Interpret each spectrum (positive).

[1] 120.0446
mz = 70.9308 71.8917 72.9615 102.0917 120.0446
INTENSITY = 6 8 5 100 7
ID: Ion formula probably C7H6NO+. Observed at 7.5 min.

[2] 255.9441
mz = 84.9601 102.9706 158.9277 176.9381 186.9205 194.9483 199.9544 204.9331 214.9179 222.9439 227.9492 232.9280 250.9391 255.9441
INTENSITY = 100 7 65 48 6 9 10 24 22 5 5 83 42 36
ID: Reads as inorganic or metal-containing ion. (p = 0.80). Observed at 7.5 min.

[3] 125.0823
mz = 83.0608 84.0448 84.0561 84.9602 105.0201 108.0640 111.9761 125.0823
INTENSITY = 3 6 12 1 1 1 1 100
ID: Fragments with one fitting formula: 84.0448 C4H6NO+, 83.0608 C4H7N2+. Observed at 7.5 min.

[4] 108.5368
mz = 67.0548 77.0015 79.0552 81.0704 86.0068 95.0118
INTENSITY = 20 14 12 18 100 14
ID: No confident match or formula. Observed at 7.5 min.

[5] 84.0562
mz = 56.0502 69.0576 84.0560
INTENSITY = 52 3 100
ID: Ion formula probably C3H6N3+. This scan alone may not settle the call. Observed at 7.6 min.

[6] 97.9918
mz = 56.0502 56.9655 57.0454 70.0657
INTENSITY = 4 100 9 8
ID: Reads as inorganic or metal-containing ion. This scan alone may not settle the call. (p = 0.73). Observed at 7.6 min.

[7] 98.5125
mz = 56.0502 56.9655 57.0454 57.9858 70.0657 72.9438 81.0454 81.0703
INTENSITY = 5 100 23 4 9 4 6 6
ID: Unknown. Observed at 7.6 min.

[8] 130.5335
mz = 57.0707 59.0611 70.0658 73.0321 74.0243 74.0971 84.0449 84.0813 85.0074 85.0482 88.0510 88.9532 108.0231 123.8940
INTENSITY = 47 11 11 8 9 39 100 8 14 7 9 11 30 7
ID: Unassigned. Observed at 7.6 min.

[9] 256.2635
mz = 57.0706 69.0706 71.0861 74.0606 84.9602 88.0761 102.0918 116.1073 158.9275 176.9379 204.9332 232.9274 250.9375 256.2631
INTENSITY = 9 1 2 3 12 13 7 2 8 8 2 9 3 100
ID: [M+H]+ of C16H33NO; a weak lead is Palmitamide, CCCCCCCCCCCCCCCC(N)=O or something close to it. Observed at 7.7 min.

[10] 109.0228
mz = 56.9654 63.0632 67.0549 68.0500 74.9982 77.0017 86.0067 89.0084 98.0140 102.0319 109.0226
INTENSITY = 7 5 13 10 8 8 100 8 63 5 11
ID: Not annotated. Observed at 7.7 min.

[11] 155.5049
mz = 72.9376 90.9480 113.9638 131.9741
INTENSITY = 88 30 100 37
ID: Reads as inorganic or metal-containing ion. (p = 0.80). Observed at 7.7 min.

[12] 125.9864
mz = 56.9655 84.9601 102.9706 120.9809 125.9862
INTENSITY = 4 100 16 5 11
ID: Probably not a sample metabolite as such: calcium adduct ion, CaC3H4NO2+. (p = 0.65). Observed at 7.8 min.

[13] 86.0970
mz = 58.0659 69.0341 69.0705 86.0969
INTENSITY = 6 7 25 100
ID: Likely formula C5H11N ([M+H]+, ion C5H12N+). (p = 0.90). Observed at 7.8 min.
Fragment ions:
86.0969 precursor
69.0705 C5H9+ (NH3 lost)
58.0659 C3H8N+ (C2H4 lost)
Ranked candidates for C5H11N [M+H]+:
Piperidine, C1CCNCC1, p=0.41
3-methylbutan-1-imine, CC(C)CC=N, p=0.10
2-methylbutan-1-imine, CCC(C)C=N, p=0.04
other, p=0.45

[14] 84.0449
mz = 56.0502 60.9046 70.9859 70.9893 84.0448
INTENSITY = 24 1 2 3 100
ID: Likely formula C4H5NO ([M+H]+, ion C4H6NO+). This scan alone may not settle the call. (p = 0.75). Observed at 7.8 min.
Fragment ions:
84.0448 precursor
56.0502 C3H6N+ (CO lost)

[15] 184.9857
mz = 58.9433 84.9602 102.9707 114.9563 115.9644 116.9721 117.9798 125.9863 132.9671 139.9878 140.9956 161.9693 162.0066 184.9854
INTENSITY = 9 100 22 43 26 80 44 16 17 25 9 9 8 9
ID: Reads as inorganic or metal-containing ion. (p = 0.80). Observed at 7.8 min.

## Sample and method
Instrument: Q Exactive Plus
Run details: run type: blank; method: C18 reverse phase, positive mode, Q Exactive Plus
Data set: Universtiy of Oklahoma USA soils 2019
